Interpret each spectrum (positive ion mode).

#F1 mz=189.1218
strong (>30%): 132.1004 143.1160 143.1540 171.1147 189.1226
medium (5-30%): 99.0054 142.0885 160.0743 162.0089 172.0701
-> Ion C8H17N2O3+, likely [M+H]+ of C8H16N2O3; structure open. RT = 0.8 min

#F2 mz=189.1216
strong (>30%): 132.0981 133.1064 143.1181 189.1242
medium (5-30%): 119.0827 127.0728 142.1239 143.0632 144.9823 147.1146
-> Ion formula C8H17N2O3+; adduct and structure open. A better scan would help confirm this. RT = 0.8 min

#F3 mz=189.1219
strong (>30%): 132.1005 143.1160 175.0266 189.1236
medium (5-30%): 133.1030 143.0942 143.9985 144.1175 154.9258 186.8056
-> Ion C8H17N2O3+, likely [M+H]+ of C8H16N2O3; structure open. RT = 0.8 min

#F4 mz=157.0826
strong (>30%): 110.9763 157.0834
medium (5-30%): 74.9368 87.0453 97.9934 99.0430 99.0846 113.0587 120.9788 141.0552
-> Tentative composition C6H14NaO3+. A better scan would help confirm this. RT = 0.9 min

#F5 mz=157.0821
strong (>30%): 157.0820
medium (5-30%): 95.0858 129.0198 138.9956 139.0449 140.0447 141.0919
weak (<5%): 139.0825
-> Tentative composition C6H14NaO3+. A better scan would help confirm this. RT = 1.0 min

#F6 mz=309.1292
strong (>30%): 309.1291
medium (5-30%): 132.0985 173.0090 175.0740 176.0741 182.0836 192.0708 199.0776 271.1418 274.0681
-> Ion formula C14H22NaO6+; adduct and structure open. This ion alone may not settle the call. RT = 1.0 min

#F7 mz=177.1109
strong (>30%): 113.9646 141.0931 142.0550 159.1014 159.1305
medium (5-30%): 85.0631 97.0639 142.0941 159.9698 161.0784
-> Ion formula C8H17O4+; adduct and structure open. A better scan would help confirm this. Some main peaks are unassigned, so the spectrum may be mixed. RT = 1.0 min

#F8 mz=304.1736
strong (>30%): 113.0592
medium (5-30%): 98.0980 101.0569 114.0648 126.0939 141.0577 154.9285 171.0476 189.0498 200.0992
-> Ion C14H26NO6+, likely [M+NH4]+ of C14H22O6; structure open. A better scan would help confirm this. (p = 0.71). RT = 1.0 min.
Peak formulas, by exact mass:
113.0592 = C6H9O2+
Possible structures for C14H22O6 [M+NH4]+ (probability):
C=C(C)C(=O)OCCOCCOCCOC(=O)C(=C)C: 0.36
CC=CC(=O)OCCOCCOCCOC(=O)C=CC: 0.03
other: 0.61

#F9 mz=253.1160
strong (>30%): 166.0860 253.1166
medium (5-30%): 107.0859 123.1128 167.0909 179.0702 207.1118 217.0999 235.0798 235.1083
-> Tentative composition C12H17N2O4+. The call may need more than this one scan. (p = 0.65). RT = 1.1 min.
Peak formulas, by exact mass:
107.0859 = C8H11+
166.0860 = C9H12NO2+ (loss of C3H5NO2)
179.0702 = C10H11O3+ (loss of C2H6N2O)
207.1118 = C11H15N2O2+ (loss of CH2O2)
235.1083 = C12H15N2O3+ (loss of H2O)
253.1166 = C12H17N2O4+ (precursor)

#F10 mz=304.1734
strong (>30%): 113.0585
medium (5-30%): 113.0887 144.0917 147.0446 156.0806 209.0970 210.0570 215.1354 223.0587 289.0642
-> Tentative composition C14H26NO6+. A better scan would help confirm this. (p = 0.66). RT = 1.1 min.
Peak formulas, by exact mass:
113.0585 = C6H9O2+
147.0446 = C9H7O2+
156.0806 = C11H10N+
Possible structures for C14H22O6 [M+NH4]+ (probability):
C=C(C)C(=O)OCCOCCOCCOC(=O)C(=C)C: 0.31
CC=CC(=O)OCCOCCOCCOC(=O)C=CC: 0.03
other: 0.66

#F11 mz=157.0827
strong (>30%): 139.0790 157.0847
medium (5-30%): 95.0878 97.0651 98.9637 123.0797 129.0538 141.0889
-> Tentative composition C6H14NaO3+. A better scan would help confirm this. RT = 1.1 min

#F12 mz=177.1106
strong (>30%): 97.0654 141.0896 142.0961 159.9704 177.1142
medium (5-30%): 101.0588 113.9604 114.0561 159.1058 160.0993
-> Ion formula C8H17O4+; adduct and structure open. A better scan would help confirm this. RT = 1.1 min

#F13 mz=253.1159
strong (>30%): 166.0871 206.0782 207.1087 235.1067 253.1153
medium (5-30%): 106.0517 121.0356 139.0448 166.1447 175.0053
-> Losses from the precursor: H2O to 235.1067, CH2O2 to 207.1087. Ranked ion formulas (unconfirmed): C10H18N2NaO4+ (59% of fragment height). RT = 1.1 min

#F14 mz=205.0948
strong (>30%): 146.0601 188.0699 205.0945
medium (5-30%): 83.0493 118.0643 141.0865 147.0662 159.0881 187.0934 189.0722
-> Ion C11H13N2O2+, likely [M+H]+ of C11H12N2O2; structure open. A better scan would help confirm this. (p = 0.92). RT = 1.1 min.
Peak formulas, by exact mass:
83.0493 = C5H7O+
118.0643 = C8H8N+ (loss of C3H5NO2)
146.0601 = C9H8NO+ (loss of C2H5NO)
188.0699 = C11H10NO2+ (loss of NH3)
Possible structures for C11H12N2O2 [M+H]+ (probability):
2-(1H-indol-3-ylmethylamino)acetic acid, O=C(O)CNCc1c[nH]c2ccccc12: 0.39
Tryptophan, NC(Cc1c[nH]c2ccccc12)C(=O)O: 0.13
other: 0.48

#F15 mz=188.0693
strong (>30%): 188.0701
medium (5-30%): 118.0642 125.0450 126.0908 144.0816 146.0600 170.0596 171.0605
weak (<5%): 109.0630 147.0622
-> Ion formula C11H10NO2+; adduct and structure open. RT = 1.1 min

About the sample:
Species: Homo sapiens
MS platform: maXis
Clinical group: healthy
Material: skin swab, upper back
Method: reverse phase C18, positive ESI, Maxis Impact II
Time: Week 3
Data set: Lululemon clothes study
Repository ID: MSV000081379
